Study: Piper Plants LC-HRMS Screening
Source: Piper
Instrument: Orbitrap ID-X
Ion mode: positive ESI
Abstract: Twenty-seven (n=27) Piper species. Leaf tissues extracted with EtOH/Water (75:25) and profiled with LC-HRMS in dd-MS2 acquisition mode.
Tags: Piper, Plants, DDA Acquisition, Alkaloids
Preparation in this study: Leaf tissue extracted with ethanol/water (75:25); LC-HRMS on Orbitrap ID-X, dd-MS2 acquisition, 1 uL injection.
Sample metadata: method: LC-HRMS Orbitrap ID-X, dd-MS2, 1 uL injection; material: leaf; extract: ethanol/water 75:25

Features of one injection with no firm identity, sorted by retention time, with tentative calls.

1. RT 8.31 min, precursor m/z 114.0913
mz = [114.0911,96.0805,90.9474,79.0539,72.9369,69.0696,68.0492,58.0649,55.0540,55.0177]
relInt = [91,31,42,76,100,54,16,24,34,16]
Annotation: C6H12NO+; most likely C6H11NO as [M+H]+. No structure assigned. (p = 0.79).
Peaks:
- 114.0911: C6H12NO+ precursor
- 96.0805: C6H10N+ (loss of H2O)
- 79.0539: C6H7+ (loss of H2O + NH3)
- 69.0696: C5H9+ (loss of CH3NO)
- 68.0492: C4H6N+ (loss of C2H6O)
- 58.0649: C3H8N+ (loss of C3H4O)
- 55.0540: C4H7+ (loss of C2H5NO)
- 55.0177: C3H3O+ (loss of C3H9N)
Candidates, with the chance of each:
- Caprolactam, OC1=NCCCCC1 as [M+H]+, p=12%
- Aminocaproic acid, NCCCCCC(=O)O as [M+H-H2O]+, p=4%
- Leucine, CC(C)CC(N)C(=O)O as [M+H-H2O]+, p=4%
- 3-iminohexan-2-one, CCCC(=N)C(C)=O as [M+H]+, p=3%
- not listed, p=77%

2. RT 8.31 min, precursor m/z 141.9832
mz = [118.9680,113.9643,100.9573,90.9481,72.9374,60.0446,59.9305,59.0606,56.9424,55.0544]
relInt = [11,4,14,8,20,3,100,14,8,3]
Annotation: Reads as inorganic or metal-containing ion. (p = 0.80)

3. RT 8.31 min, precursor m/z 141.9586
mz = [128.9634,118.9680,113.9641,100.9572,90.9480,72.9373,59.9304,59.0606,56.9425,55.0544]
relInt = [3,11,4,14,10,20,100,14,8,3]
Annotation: Reads as inorganic or metal-containing ion. (p = 0.80)

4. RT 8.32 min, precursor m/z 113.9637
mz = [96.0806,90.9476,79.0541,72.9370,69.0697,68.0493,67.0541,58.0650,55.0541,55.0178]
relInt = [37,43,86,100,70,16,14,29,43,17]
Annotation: Formula: undetermined. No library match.

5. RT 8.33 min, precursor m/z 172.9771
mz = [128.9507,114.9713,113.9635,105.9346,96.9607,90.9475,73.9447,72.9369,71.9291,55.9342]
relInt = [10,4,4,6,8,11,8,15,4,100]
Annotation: Reads as inorganic or metal-containing ion. (p = 0.80)

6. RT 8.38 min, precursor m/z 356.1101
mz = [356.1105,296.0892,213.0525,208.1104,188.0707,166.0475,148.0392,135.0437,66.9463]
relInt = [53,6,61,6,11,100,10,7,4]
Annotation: Ion formula probably C17H19NNaO6+. This ion alone may not settle the call. (p = 0.59).
Peaks:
- 356.1105: C17H19NNaO6+ precursor
- 296.0892: C15H15NNaO4+ (loss of C2H4O2)
- 213.0525: C11H10NaO3+
- 188.0707: C11H10NO2+
- 166.0475: C6H9NNaO3+
- 148.0392: C8H6NO2+
- 135.0437: C8H7O2+

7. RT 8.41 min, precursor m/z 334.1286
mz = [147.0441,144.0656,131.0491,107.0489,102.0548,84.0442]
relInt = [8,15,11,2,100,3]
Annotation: Ion formula C17H20NO6+; adduct and structure open. A better scan would help confirm this. (p = 0.95).
Peaks:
- 147.0441: C9H7O2+
- 144.0656: C6H10NO3+
- 131.0491: C9H7O+
- 102.0548: C4H8NO2+

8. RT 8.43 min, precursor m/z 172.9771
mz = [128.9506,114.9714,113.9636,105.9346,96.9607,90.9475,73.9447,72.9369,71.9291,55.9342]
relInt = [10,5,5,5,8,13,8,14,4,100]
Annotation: Reads as inorganic or metal-containing ion. (p = 0.80)

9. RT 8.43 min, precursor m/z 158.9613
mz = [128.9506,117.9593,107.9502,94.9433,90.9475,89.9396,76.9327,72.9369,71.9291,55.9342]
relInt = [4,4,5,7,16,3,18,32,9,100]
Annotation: Reads as inorganic or metal-containing ion. (p = 0.80)

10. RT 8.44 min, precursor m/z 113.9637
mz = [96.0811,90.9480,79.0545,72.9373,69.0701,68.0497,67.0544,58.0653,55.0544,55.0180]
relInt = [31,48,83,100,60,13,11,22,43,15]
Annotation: Formula: undetermined. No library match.

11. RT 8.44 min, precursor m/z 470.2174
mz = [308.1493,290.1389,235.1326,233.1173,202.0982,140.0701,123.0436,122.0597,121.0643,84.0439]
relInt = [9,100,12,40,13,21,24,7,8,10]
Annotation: Ion formula probably C26H32NO7+. (p = 0.77).
Peaks:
- 308.1493: C16H22NO5+
- 290.1389: C16H20NO4+
- 235.1326: C14H19O3+
- 233.1173: C14H17O3+
- 202.0982: C13H14O2+•
- 140.0701: C7H10NO2+
- 123.0436: C7H7O2+
- 122.0597: C7H8NO+
- 121.0643: C8H9O+
- 84.0439: C4H6NO+

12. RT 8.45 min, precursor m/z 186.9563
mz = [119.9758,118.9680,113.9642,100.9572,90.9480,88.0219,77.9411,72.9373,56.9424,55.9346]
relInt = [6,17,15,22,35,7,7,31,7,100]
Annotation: Reads as inorganic or metal-containing ion. (p = 0.80)

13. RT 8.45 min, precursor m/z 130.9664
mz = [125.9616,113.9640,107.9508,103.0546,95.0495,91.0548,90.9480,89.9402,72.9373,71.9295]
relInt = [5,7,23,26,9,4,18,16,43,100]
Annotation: Reads as inorganic or metal-containing ion. (p = 0.80)

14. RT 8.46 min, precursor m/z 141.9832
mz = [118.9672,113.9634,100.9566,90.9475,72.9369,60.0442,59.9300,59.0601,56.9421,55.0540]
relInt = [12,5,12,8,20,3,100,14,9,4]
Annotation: Reads as inorganic or metal-containing ion. (p = 0.80)

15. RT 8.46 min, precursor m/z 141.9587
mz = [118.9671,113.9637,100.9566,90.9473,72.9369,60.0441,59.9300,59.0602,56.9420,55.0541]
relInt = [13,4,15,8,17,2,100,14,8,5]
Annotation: Reads as inorganic or metal-containing ion. (p = 0.80)

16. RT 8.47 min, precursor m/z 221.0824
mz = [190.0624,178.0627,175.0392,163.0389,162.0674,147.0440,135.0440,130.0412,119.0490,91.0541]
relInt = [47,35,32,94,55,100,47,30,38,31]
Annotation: Mass differences fit C2H6O to 175.0392. By mass alone: 91.0541 C7H7+. Possible markers: 91.0541 (benzyl or tropylium). Formula: undetermined. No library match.

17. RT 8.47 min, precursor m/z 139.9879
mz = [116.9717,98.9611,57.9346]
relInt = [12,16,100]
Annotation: Reads as inorganic or metal-containing ion. (p = 0.80)

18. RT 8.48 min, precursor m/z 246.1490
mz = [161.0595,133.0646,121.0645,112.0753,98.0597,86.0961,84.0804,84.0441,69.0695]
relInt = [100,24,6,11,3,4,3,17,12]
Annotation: Tentatively 3-(4-methoxyphenyl)-1-piperidin-1-ylprop-2-en-1-one, COc1ccc(C=CC(=O)N2CCCCC2)cc1 (C15H19NO2, [M+H]+). Likely class: Cinnamic acids and derivatives. (p = 0.57).
Peaks:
- 161.0595: C10H9O2+ (loss of C5H11N)
- 133.0646: C9H9O+
- 121.0645: C8H9O+
- 112.0753: C6H10NO+
- 86.0961: C5H12N+
- 84.0441: C4H6NO+
- 69.0695: C5H9+
Candidates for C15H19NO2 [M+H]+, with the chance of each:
- 3-(4-methoxyphenyl)-1-piperidin-1-ylprop-2-en-1-one, COc1ccc(C=CC(=O)N2CCCCC2)cc1, p=57%
- not listed, p=43%

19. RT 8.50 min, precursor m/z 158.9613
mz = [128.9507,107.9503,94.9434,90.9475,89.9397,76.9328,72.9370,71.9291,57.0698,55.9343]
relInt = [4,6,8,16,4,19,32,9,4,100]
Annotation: Reads as inorganic or metal-containing ion. (p = 0.80)

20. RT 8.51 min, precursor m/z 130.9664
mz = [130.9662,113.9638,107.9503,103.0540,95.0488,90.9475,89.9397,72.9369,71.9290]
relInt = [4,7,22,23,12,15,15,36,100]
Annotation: Reads as inorganic or metal-containing ion. (p = 0.80)

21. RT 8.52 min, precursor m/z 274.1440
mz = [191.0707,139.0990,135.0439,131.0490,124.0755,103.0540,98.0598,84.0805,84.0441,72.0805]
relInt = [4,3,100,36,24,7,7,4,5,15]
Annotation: Tentatively Piperamide-C5:1, O=C(C=CCCc1ccc2c(c1)OCO2)N1CCCC1 (C16H19NO3, [M+H]+). Likely class: Benzodioxoles. (p = 0.67).
Peaks:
- 135.0439: C8H7O2+
- 131.0490: C9H7O+
- 124.0755: C7H10NO+
- 103.0540: C8H7+
- 98.0598: C5H8NO+
- 84.0805: C5H10N+
- 84.0441: C4H6NO+
- 72.0805: C4H10N+
Candidates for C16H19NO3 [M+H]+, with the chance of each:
- Piperamide-C5:1, O=C(C=CCCc1ccc2c(c1)OCO2)N1CCCC1, p=67%
- not listed, p=33%

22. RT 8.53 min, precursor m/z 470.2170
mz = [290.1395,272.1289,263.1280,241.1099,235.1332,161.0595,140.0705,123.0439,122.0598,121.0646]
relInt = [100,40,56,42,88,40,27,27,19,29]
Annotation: Ion formula probably C26H32NO7+. (p = 0.63).
Peaks:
- 263.1280: C15H19O4+
- 241.1099: C15H15NO2+•
- 235.1332: C14H19O3+
- 161.0595: C10H9O2+
- 140.0705: C7H10NO2+
- 123.0439: C7H7O2+
- 122.0598: C7H8NO+
- 121.0646: C8H9O+

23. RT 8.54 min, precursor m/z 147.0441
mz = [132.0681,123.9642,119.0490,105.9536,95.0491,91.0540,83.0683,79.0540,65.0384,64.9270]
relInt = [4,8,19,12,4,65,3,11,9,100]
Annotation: Ion formula C9H7O2+; adduct and structure open. A better scan would help confirm this.

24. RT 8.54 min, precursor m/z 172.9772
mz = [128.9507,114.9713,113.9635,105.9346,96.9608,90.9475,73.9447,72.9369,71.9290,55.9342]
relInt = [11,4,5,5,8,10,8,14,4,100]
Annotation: Reads as inorganic or metal-containing ion. (p = 0.80)

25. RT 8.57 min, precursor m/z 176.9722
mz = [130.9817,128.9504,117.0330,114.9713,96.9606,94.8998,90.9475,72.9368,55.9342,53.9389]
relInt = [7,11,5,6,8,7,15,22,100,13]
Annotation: Reads as inorganic or metal-containing ion. (p = 0.80)

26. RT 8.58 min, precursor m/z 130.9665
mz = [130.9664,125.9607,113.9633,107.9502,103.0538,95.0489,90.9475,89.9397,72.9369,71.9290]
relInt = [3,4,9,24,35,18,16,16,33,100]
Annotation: Reads as inorganic or metal-containing ion. (p = 0.80)

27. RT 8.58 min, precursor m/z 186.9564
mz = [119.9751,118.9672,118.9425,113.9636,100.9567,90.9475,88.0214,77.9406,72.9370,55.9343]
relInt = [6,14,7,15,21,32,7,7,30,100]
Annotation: Reads as inorganic or metal-containing ion. (p = 0.80)

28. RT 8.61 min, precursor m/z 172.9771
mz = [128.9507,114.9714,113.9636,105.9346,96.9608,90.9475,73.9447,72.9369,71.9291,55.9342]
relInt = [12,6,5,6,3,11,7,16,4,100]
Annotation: Reads as inorganic or metal-containing ion. (p = 0.80)

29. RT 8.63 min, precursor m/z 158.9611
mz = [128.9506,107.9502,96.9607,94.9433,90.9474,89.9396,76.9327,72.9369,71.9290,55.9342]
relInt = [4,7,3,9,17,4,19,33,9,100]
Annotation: Reads as inorganic or metal-containing ion. (p = 0.80)

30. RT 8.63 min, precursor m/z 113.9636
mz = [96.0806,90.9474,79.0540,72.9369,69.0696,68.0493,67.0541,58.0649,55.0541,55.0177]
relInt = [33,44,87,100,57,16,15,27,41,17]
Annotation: Formula: undetermined. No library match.
